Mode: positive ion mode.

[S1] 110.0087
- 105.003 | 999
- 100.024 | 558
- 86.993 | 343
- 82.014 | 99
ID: Reads as magnesium adduct ion (MgC3H4NO2+). Confidence 0.96. RT 1.6 min.

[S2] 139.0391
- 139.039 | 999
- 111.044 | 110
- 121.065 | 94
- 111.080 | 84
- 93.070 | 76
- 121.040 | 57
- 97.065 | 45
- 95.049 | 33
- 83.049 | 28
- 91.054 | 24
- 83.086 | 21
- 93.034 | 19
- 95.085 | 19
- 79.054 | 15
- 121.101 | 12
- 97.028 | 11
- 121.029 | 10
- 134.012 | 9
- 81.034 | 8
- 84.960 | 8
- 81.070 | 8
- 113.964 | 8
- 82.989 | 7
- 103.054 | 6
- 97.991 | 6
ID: The ion is C7H7O3+. RT 1.6 min.

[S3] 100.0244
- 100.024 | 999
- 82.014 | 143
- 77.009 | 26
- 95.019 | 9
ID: Reads as magnesium adduct ion (MgC2H6NO2+). Confidence 0.55. RT 1.7 min.

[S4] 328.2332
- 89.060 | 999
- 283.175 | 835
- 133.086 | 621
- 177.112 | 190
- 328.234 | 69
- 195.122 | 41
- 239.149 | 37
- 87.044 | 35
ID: Tentatively CCOCCOCCOCCOCCOCCOCCO (C14H30O7, [M+NH4]+). Confidence 0.63. RT 1.7 min.
Peak formulas, by exact mass: 328.234 C14H34NO7+ (precursor); 283.175 C12H27O7+ (loss of C2H7N); 195.122 C8H19O5+ (loss of C6H15NO2); 177.112 C8H17O4+ (loss of C6H17NO3); 89.060 C4H9O2+
Candidates for C14H30O7 [M+NH4]+, with the chance of each: CCOCCOCCOCCOCCOCCOCCO: 63%; not listed: 37%

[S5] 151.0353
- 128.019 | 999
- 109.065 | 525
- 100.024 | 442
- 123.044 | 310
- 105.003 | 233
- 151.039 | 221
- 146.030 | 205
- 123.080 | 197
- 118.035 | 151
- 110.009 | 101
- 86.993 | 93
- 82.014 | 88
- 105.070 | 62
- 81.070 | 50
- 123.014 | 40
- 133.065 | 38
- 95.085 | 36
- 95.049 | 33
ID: Reads as magnesium adduct ion (MgC5H7N2O2+). Confidence 0.79. RT 1.7 min.

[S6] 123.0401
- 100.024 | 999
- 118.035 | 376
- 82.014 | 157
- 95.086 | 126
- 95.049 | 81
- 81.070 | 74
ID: Reads as magnesium adduct ion (MgC4H7N2O+). Confidence 0.92. RT 1.7 min.

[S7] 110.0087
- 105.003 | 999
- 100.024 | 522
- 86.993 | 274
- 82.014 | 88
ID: Reads as magnesium adduct ion (MgC3H4NO2+). Confidence 0.96. RT 1.7 min.

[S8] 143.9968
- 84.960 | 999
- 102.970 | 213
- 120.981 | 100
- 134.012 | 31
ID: Reads as calcium adduct ion (CaC4H5N2Na+). Confidence 0.80. RT 1.7 min.

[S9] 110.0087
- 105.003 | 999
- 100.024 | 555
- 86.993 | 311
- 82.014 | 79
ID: Reads as magnesium adduct ion (MgC3H4NO2+). Confidence 0.96. RT 1.8 min.

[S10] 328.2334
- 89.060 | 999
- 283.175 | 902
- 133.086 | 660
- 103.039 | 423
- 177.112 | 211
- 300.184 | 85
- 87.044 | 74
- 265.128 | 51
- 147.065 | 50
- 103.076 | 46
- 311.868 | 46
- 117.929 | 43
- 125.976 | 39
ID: Tentatively CCOCCOCCOCCOCCOCCOCCO (C14H30O7, [M+NH4]+). Confidence 0.60. RT 1.9 min.
Peak formulas, by exact mass: 283.175 C12H27O7+ (loss of C2H7N); 177.112 C8H17O4+ (loss of C6H17NO3); 147.065 C6H11O4+ (loss of C8H23NO3); 103.076 C5H11O2+; 103.039 C4H7O3+; 89.060 C4H9O2+; 87.044 C4H7O2+
Candidates for C14H30O7 [M+NH4]+, with the chance of each: CCOCCOCCOCCOCCOCCOCCO: 60%; not listed: 40%

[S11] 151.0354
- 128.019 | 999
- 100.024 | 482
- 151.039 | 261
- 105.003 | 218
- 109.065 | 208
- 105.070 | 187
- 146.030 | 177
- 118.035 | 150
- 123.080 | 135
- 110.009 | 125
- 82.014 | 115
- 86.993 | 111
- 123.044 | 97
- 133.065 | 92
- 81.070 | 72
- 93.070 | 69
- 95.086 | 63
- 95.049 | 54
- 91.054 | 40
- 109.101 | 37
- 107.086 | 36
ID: Reads as magnesium adduct ion (MgC5H7N2O2+). Confidence 0.79. RT 1.9 min.

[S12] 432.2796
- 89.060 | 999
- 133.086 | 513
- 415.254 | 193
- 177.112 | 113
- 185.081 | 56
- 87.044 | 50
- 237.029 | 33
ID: Likely Nonaethylene glycol, OCCOCCOCCOCCOCCOCCOCCOCCOCCO (C18H38O10, [M+NH4]+). Confidence 0.88. RT 2.0 min.
Peak formulas, by exact mass: 415.254 C18H39O10+ (loss of NH3); 185.081 C9H13O4+; 177.112 C8H17O4+ from *CCOCCOCCOCCO; 89.060 C4H9O2+ from *CCOCCO; 87.044 C4H7O2+
Candidates for C18H38O10 [M+NH4]+, with the chance of each: Nonaethylene glycol, OCCOCCOCCOCCOCCOCCOCCOCCOCCO: 88%; not listed: 12%

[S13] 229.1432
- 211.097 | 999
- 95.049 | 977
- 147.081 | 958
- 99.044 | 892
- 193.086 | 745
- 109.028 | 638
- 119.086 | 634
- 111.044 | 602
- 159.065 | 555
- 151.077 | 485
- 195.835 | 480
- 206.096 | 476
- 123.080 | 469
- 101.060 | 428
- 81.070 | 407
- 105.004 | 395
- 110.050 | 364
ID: Best ion formula, uncertain: C12H21O4+. A better scan would help confirm this. Confidence 0.81. RT 2.0 min.
Peak formulas, by exact mass: 159.065 C7H11O4+ (loss of C5H10); 147.081 C10H11O+ (loss of C2H10O3); 123.080 C8H11O+ (loss of C4H10O3); 119.086 C9H11+ (loss of C3H10O4); 111.044 C6H7O2+ (loss of C6H14O2); 109.028 C6H5O2+ (loss of C6H16O2); 101.060 C5H9O2+ (loss of C7H12O2); 99.044 C5H7O2+ (loss of C7H14O2); 95.049 C6H7O+ (loss of C6H14O3); 81.070 C6H9+ (loss of C6H12O4)
Candidates for C12H20O4 [M+H]+, with the chance of each: C=CC1CC2OC(OCC)C1C(CO)C2O: 7%; COC(=O)C1(CC(C)C)OC12CC(OC)C2: 3%; CCOC1OCC2CC(=O)C(O)C(C)(C)C21 (in silico): 3%; not listed: 87%

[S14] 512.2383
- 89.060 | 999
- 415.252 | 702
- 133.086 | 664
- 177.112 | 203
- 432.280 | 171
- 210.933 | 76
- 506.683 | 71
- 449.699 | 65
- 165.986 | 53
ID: Likely O=S(=O)(O)OCCOCCOCCOCCOCCOCCOCCOCCOCCO (C18H38O13S, [M+NH4]+). Confidence 0.71. RT 2.0 min.
Peak formulas, by exact mass: 177.112 C8H17O4+ from *CCOCCOCCOCCO; 89.060 C4H9O2+ from *CCOCCO
Candidates for C18H38O13S [M+NH4]+, with the chance of each: O=S(=O)(O)OCCOCCOCCOCCOCCOCCOCCOCCOCCO: 71%; not listed: 29%

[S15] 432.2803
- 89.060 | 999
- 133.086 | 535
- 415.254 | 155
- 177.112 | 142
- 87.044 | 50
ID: Likely Nonaethylene glycol, OCCOCCOCCOCCOCCOCCOCCOCCOCCO (C18H38O10, [M+NH4]+). Confidence 0.88. RT 2.1 min.
Peak formulas, by exact mass: 415.254 C18H39O10+ (loss of NH3); 177.112 C8H17O4+ from *CCOCCOCCOCCO; 89.060 C4H9O2+ from *CCOCCO; 87.044 C4H7O2+
Candidates for C18H38O10 [M+NH4]+, with the chance of each: Nonaethylene glycol, OCCOCCOCCOCCOCCOCCOCCOCCOCCO: 88%; not listed: 12%

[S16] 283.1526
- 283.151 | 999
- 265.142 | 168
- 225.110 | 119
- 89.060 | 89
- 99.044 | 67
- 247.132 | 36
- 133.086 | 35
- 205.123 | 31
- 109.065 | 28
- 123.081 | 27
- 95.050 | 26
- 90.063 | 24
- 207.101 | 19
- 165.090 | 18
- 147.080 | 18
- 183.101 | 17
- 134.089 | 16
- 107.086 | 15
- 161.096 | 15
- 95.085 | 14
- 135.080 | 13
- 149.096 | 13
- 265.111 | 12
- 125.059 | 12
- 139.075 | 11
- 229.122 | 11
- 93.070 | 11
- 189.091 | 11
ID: Best ion formula, uncertain: C13H24NaO5+. A better scan would help confirm this. Confidence 0.71. RT 2.3 min.
Peak formulas, by exact mass: 283.151 C13H24NaO5+ (precursor); 265.142 C13H22NaO4+ (loss of H2O); 225.110 C10H18NaO4+ (loss of C3H6O); 205.123 C13H17O2+ (loss of H7NaO3); 183.101 C10H15O3+ (loss of C3H9NaO2); 165.090 C10H13O2+ (loss of C3H11NaO3); 161.096 C11H13O+ (loss of C2H11NaO4); 149.096 C10H13O+ (loss of C3H11NaO4); 147.080 C10H11O+ (loss of C3H13NaO4); 139.075 C8H11O2+ (loss of C5H13NaO3); 135.080 C9H11O+ (loss of C4H13NaO4); 125.059 C7H9O2+ (loss of C6H15NaO3); 123.081 C8H11O+ (loss of C5H13NaO4); 109.065 C7H9O+ (loss of C6H15NaO4); 107.086 C8H11+ (loss of C5H13NaO5); 99.044 C5H7O2+ (loss of C8H17NaO3); 95.085 C7H11+ (loss of C6H13NaO5); 95.050 C6H7O+ (loss of C7H17NaO4); 93.070 C7H9+ (loss of C6H15NaO5); 89.060 C4H9O2+ (loss of C9H15NaO3)

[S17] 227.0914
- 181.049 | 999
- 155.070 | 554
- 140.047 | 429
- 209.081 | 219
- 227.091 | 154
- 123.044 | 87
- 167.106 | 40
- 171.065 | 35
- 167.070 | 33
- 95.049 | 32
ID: Tentatively COc1cc(C(=O)CCO)cc(OC)c1O or a related isomer (C11H14O5, [M+H]+). Confidence 0.50. RT 2.3 min.
Peak formulas, by exact mass: 227.091 C11H15O5+ (precursor); 209.081 C11H13O4+ (loss of H2O); 181.049 C9H9O4+ (loss of C2H6O); 155.070 C8H11O3+ (loss of C3H4O2); 140.047 C7H8O3+•; 123.044 C7H7O2+ (loss of C4H8O3)
Candidates for C11H14O5 [M+H]+, with the chance of each: COc1cc(C(=O)CCO)cc(OC)c1O: 40%; not listed: 60%

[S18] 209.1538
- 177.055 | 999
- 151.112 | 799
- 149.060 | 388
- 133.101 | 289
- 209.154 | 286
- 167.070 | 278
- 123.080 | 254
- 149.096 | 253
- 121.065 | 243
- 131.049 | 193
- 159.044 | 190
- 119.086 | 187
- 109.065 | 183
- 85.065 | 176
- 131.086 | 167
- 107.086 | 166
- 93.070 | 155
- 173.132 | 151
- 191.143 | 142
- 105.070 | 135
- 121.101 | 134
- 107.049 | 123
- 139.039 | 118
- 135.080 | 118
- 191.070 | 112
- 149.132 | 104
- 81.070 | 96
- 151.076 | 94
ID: The ion is C13H21O2+. Confidence 1.00. RT 2.4 min.
Peak formulas, by exact mass: 209.154 C13H21O2+ (precursor); 191.143 C13H19O+ (loss of H2O); 173.132 C13H17+ (loss of 2 H2O); 151.112 C10H15O+ (loss of C3H6O); 151.076 C9H11O2+ (loss of C4H10); 149.132 C11H17+ (loss of C2H4O2); 149.096 C10H13O+ (loss of C3H8O); 135.080 C9H11O+ (loss of C4H10O); 131.086 C10H11+ (loss of C3H10O2); 123.080 C8H11O+ (loss of C5H10O); 121.101 C9H13+ (loss of C4H8O2); 121.065 C8H9O+ (loss of C5H12O); 119.086 C9H11+ (loss of C4H10O2); 109.065 C7H9O+ (loss of C6H12O); 107.086 C8H11+ (loss of C5H10O2); 107.049 C7H7O+ (loss of C6H14O); 105.070 C8H9+ (loss of C5H12O2); 93.070 C7H9+ (loss of C6H12O2); 85.065 C5H9O+ (loss of C8H12O); 81.070 C6H9+ (loss of C7H12O2)

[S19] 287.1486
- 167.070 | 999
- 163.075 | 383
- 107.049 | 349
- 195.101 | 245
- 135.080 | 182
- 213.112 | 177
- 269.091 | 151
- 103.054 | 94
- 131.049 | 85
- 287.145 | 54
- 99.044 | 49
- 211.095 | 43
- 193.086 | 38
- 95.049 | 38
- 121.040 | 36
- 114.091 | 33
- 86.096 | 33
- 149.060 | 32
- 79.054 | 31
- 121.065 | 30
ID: Tentatively COc1cc(CCCO)cc(OC)c1OC(CO)CO (C14H22O6, [M+H]+). Confidence 0.66. RT 2.5 min.
Peak formulas, by exact mass: 213.112 C11H17O4+ (loss of C3H6O2); 195.101 C11H15O3+ (loss of C3H8O3); 167.070 C9H11O3+ (loss of C5H12O3); 135.080 C9H11O+ (loss of C5H12O5); 131.049 C9H7O+ (loss of C5H16O5); 107.049 C7H7O+ (loss of C7H16O5); 103.054 C8H7+ (loss of C6H16O6); 99.044 C5H7O2+ (loss of C9H16O4)
Candidates for C14H22O6 [M+H]+, with the chance of each: COc1cc(CCCO)cc(OC)c1OC(CO)CO: 66%; not listed: 34%

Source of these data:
Study organism: Homo sapiens
MS platform: Q Exactive
Preparation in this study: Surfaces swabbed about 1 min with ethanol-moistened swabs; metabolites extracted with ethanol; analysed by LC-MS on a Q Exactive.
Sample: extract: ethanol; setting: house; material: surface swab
Study: Homechem LCMS data
